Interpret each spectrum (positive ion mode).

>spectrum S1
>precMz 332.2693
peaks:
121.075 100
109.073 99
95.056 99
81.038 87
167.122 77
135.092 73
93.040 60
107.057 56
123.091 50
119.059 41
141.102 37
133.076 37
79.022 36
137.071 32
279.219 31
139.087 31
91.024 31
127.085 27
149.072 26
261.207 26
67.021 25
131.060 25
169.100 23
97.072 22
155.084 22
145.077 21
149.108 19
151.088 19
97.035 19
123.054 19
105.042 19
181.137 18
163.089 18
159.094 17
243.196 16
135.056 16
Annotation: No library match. No confident formula. By mass alone: 141.102 C7H13N2O+, 139.087 C7H11N2O+, 135.092 C8H11N2+, 133.076 C8H9N2+, 131.060 C8H7N2+, 123.091 C7H11N2+. tR 286 s.

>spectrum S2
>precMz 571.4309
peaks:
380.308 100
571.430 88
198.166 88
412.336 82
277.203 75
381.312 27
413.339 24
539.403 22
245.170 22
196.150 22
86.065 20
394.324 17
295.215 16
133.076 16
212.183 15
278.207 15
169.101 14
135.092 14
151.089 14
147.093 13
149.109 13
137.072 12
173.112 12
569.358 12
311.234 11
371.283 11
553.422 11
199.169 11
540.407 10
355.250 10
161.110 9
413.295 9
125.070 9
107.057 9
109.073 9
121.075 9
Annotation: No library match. No confident formula. Precursor loses CH4O to 539.403. By mass alone: 169.101 C13H13+, 135.092 C8H11N2+, 133.076 C8H9N2+. tR 283 s.

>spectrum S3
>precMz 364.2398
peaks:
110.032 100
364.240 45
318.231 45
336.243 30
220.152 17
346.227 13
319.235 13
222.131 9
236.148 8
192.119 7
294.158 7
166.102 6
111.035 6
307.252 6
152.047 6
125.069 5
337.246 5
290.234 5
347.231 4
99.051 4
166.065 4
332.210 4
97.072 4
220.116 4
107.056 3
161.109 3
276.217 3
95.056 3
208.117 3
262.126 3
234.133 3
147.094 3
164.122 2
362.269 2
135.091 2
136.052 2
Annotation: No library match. No confident formula. Precursor loses H2O to 346.227, CO to 336.243. tR 321 s.

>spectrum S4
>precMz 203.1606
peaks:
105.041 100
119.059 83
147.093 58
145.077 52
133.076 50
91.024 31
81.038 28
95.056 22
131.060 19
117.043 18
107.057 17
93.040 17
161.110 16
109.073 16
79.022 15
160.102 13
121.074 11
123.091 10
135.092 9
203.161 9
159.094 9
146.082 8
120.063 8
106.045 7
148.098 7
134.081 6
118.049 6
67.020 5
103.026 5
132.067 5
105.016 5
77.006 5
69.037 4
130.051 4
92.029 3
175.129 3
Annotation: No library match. No confident formula. tR 316 s.

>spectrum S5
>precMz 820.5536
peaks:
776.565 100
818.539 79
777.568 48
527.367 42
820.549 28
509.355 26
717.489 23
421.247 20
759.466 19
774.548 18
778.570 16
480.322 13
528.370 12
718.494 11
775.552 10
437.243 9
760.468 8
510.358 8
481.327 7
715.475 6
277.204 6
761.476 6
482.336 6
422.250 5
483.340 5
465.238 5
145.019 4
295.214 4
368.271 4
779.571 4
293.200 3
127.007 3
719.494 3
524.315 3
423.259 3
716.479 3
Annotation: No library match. No confident formula. Precursor loses CO2 to 776.565, CH2O2 to 774.548. tR 308 s.

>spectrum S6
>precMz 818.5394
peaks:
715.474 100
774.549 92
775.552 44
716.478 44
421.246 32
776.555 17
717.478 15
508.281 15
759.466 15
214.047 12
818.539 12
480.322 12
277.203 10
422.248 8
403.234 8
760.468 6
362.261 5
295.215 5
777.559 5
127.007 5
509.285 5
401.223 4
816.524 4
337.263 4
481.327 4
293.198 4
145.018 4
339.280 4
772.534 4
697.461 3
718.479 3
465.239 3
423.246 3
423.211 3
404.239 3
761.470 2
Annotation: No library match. No confident formula. Precursor loses CO2 to 774.549, C3H9N to 759.466. tR 299 s.

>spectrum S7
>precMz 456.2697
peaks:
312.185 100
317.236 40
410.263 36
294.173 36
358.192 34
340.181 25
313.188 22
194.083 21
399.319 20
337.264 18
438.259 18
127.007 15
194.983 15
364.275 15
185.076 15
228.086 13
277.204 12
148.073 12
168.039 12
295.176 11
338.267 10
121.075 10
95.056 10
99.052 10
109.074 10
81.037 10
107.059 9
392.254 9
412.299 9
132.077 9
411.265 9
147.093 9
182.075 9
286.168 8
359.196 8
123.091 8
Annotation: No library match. No confident formula. Precursor loses H2O to 438.259, CH2O2 to 410.263. By mass alone: 123.091 C7H11N2+. tR 307 s.

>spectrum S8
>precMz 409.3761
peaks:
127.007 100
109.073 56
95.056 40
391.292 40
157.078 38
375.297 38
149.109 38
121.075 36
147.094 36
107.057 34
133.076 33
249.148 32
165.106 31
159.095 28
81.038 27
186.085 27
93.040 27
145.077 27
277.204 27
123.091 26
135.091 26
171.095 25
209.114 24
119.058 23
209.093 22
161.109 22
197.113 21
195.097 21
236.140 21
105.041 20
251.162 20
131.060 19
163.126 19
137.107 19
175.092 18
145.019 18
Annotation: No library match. No confident formula. By mass alone: 137.107 C8H13N2+, 135.091 C8H11N2+, 133.076 C8H9N2+, 131.060 C8H7N2+, 123.091 C7H11N2+. tR 326 s.

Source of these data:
Sample origin: Alboleptonia adnatifolia
Instrument: impact HD
Material: mushroom fruiting body tissue
Extract: methanol
Setting: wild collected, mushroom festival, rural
Title: Mount Pisgah Mushrooms 2019 Samples
Repository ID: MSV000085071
